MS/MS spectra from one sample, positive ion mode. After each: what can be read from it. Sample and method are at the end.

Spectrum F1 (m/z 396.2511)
strong (>30%): 172.0747 [C11H10NO+]
medium (5-30%): 173.0786 238.1220 [C16H16NO+] 360.2279 378.2414 [C25H32NO2+ loss of H2O]
weak (<5%): 212.1062 226.1210 [C15H16NO+] 294.1840 338.2083 379.2406
Annotation: C25H34NO3+; most likely C25H33NO3 as [M+H]+. No structure assigned. Estimated probability 0.75. tR 287 s.

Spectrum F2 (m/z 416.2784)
strong (>30%): 188.0703 [C11H10NO2+]
medium (5-30%): 134.0597 [C8H8NO+] 160.0749 [C10H10NO+] 189.0734 380.2562 [C25H34NO2+ loss of 2 H2O] 398.2670 [C25H36NO3+ loss of H2O] 416.2790 [C25H38NO4+ (precursor)]
weak (<5%): 146.0596 176.0704 [C10H10NO2+] 399.2702
Annotation: C25H38NO4+; most likely C25H37NO4 as [M+H]+. No structure assigned. Estimated probability 0.89. tR 325 s.

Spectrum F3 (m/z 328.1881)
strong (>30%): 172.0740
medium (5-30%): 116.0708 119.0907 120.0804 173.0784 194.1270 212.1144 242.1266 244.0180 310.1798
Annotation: Precursor loses H2O to 310.1798. Small ions: 116.0708 C5H10NO2+. No formula scored well. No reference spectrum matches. tR 288 s.

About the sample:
Source given for the study: environmental samples
Mass spectrometer: maXis
Preparation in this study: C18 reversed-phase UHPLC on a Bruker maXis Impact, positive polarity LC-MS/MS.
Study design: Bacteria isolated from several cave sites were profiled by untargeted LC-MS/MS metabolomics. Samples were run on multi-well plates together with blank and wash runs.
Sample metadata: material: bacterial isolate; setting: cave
Dataset: Cave Bacteria Metabolic Profiling
